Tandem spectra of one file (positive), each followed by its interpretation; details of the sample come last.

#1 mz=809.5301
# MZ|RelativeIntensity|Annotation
809.534|95|C46H78N2NaO4S2+ (precursor)
249.759|59|
136.076|341|C8H10NO+
133.061|103|C4H9N2O3+
129.102|424|C6H13N2O+
120.081|604|C8H10N+
110.072|279|
104.107|454|C5H14NO+
104.053|57|C4H10NS+
102.055|96|C4H8NO2+
101.071|64|C4H9N2O+
97.902|57|
88.039|97|C3H6NO2+
86.097|1000|C5H12N+
84.081|458|C5H10N+
84.044|135|C4H6NO+
76.040|110|C2H6NO2+
74.060|104|C3H8NO+
72.081|743|C4H10N+
70.065|391|C4H8N+
69.070|57|C5H9+
56.050|91|C3H6N+
55.063|49|
55.055|79|C4H7+
ID: Best ion formula, uncertain: C46H78N2NaO4S2+. This ion alone may not settle the call. Elutes at 367 s.

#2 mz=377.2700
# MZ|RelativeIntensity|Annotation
359.259|525|C23H35O3+ (loss of H2O)
355.218|81|
337.206|272|
163.076|980|C10H11O2+
149.122|44|
149.060|806|C9H9O2+
135.117|43|C10H15+
123.044|1000|C7H7O2+
121.101|73|C9H13+
81.070|60|C6H9+
67.055|57|C5H7+
59.955|40|
ID: Likely formula C23H36O4 ([M+H]+, ion C23H37O4+). Elutes at 393 s.

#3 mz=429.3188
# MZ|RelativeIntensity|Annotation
429.319|1000|C22H46NaO6+ (precursor)
151.076|16|C9H11O2+
115.037|344|C3H8NaO3+
ID: Likely formula C22H46O6 ([M+Na]+, ion C22H46NaO6+). Elutes at 407 s.

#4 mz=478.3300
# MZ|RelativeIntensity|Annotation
478.329|295|C24H49NO6P+ (precursor)
460.318|97|C24H47NO5P+ (loss of H2O)
459.217|72|
412.993|57|
404.295|63|
324.327|511|C21H42NO+
306.316|1000|C21H40N+
271.077|60|
228.979|320|
210.968|279|
190.963|218|
172.952|663|
155.010|209|C3H8O5P+
154.942|323|
147.827|52|
137.000|70|C3H6O4P+
136.931|78|
109.101|55|C8H13+
98.984|77|H4O4P+
95.086|226|C7H11+
84.081|94|C5H10N+
81.070|185|C6H9+
58.066|225|C3H8N+
50.037|46|
ID: A weak lead: LPC 16:0, C24H50NO7P, [M+H-H2O]+. This scan alone may not settle the call. Elutes at 409 s.

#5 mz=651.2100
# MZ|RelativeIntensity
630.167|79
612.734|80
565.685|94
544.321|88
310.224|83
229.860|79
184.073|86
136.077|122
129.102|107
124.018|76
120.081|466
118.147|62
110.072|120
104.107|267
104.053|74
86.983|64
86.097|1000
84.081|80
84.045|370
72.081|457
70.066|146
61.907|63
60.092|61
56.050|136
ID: Fragments with one fitting formula: 120.081 C8H10N+, 104.107 C5H14NO+, 86.097 C5H12N+, 84.081 C5H10N+, 84.045 C4H6NO+, 72.081 C4H10N+, 70.066 C4H8N+, 56.050 C3H6N+. Commonly read as 120.081 (phenylalanine immonium), 104.107 (choline), 84.045 (glutamate or glutamine fragment), though other structures fit. Elutes at 366 s.

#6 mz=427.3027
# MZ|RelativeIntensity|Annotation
427.304|1000|C22H44NaO6+ (precursor)
115.037|346|C3H8NaO3+
ID: Best ion formula, uncertain: C22H44NaO6+. Elutes at 377 s.

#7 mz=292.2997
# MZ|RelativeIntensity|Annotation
292.300|1000|C20H38N+ (precursor)
269.983|34|
251.972|152|
213.956|121|
195.945|38|
114.955|22|
95.086|61|C7H11+
84.081|95|C5H10N+
83.086|24|C6H11+
81.070|47|C6H9+
69.070|31|C5H9+
67.055|102|C5H7+
58.066|31|C3H8N+
ID: Best ion formula, uncertain: C20H38N+. This scan alone may not settle the call. Elutes at 391 s.

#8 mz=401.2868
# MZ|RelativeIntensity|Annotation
401.288|1000|C20H42NaO6+ (precursor)
309.239|21|C17H34NaO3+ (loss of C3H8O3)
145.061|46|
115.037|413|C3H8NaO3+
ID: Best ion formula, uncertain: C20H42NaO6+. This scan alone may not settle the call. Elutes at 364 s.

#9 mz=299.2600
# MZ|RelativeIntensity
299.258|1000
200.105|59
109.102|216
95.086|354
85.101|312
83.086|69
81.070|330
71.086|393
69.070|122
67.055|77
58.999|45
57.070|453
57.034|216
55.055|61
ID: Fragments with one fitting formula: 109.102 C8H13+, 95.086 C7H11+, 85.101 C6H13+, 83.086 C6H11+, 81.070 C6H9+, 71.086 C5H11+, 69.070 C5H9+, 67.055 C5H7+, 57.070 C4H9+, 57.034 C3H5O+, 55.055 C4H7+. Elutes at 378 s.

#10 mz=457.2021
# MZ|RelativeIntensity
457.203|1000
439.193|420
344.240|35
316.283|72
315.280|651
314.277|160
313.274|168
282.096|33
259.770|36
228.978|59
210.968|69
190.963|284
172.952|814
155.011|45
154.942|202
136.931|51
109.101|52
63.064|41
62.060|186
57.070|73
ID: Mass differences fit H2O to 439.193. Fragments with one fitting formula: 109.101 C8H13+, 62.060 C2H8NO+, 57.070 C4H9+. Elutes at 368 s.

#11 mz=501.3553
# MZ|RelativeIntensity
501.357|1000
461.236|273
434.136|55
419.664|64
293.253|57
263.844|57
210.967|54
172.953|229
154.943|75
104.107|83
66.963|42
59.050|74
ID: Fragments with one fitting formula: 104.107 C5H14NO+, 59.050 C3H7O+. Commonly read as 104.107 (choline), though other structures fit. Elutes at 422 s.

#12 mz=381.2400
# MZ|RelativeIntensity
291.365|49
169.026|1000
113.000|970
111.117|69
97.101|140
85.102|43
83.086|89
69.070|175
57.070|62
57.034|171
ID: Ranked ion formulas (unconfirmed): C18H38O6P+ 0.71; C23H34NaO3+ 0.12. If right, neutral C18H37O6P, [M+H]+. If C18H38O6P+: peaks explained: 169.026 C4H10O5P+, 113.000 CH6O4P+, 111.117 C8H15+, 97.101 C7H13+, 85.102 C6H13+, 83.086 C6H11+, 69.070 C5H9+, 57.070 C4H9+, 57.034 C3H5O+. Elutes at 398 s.

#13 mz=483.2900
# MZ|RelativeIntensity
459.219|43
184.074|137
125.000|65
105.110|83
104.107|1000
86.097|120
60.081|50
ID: Fragments with one fitting formula: 104.107 C5H14NO+, 86.097 C5H12N+. Commonly read as 104.107 (choline), though other structures fit. Elutes at 391 s.

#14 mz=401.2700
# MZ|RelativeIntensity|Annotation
401.268|47|C25H37O4+ (precursor)
205.123|282|C13H17O2+
191.107|411|C12H15O2+
189.092|69|C12H13O2+
177.127|59|C12H17O+
177.091|317|C11H13O2+
159.116|47|C12H15+
151.076|1000|C9H11O2+
135.117|65|C10H15+
127.899|43|
91.929|43|
85.029|287|C4H5O2+
81.070|63|C6H9+
ID: Tentatively 11'-carboxy-gamma-tocotrienol, CC(=CCCC1(C)CCc2cc(O)c(C)c(C)c2O1)CCC=C(C)CCC(=O)O (C25H36O4, [M+H]+). Class: Prenol lipids. Elutes at 410 s.
Candidates for C25H36O4 [M+H]+, with the chance of each: 11'-carboxy-gamma-tocotrienol, CC(=CCCC1(C)CCc2cc(O)c(C)c(C)c2O1)CCC=C(C)CCC(=O)O 50%; CCCOC(=O)C(C)=CCCC(C)=CCCC1(C)CCc2cc(O)cc(C)c2O1 8%; none of these 42%

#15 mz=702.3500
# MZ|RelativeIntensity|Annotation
702.353|86|C33H53N5NaO8S+ (precursor)
644.122|72|
335.133|109|
184.074|105|C10H11NNaO+
152.056|231|
143.118|66|C7H15N2O+
136.076|252|C8H10NO+
120.081|479|C8H10N+
110.071|264|C5H8N3+
102.056|63|C4H8NO2+
101.071|56|C4H9N2O+
86.097|1000|C5H12N+
84.081|231|C5H10N+
84.045|292|C4H6NO+
72.081|643|C4H10N+
70.065|306|C4H8N+
56.050|102|C3H6N+
55.055|54|C4H7+
54.966|51|
ID: Best ion formula, uncertain: C33H53N5NaO8S+. This scan alone may not settle the call. Elutes at 355 s.

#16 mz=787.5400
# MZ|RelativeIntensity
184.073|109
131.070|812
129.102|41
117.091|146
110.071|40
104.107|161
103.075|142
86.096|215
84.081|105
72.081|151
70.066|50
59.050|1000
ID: Fragments with one fitting formula: 131.070 C6H11O3+, 117.091 C6H13O2+, 104.107 C5H14NO+, 103.075 C5H11O2+, 86.096 C5H12N+, 84.081 C5H10N+, 72.081 C4H10N+, 59.050 C3H7O+. Commonly read as 104.107 (choline), though other structures fit. Elutes at 367 s.

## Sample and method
Organism or sample type: Mus musculus
MS platform: Q Exactive
Method: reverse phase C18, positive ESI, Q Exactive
Extract: methanol-water (1:1)
Material: caecum
Dataset: ABX 3D Mouse Plates 1-16
Tags: 3DMouse
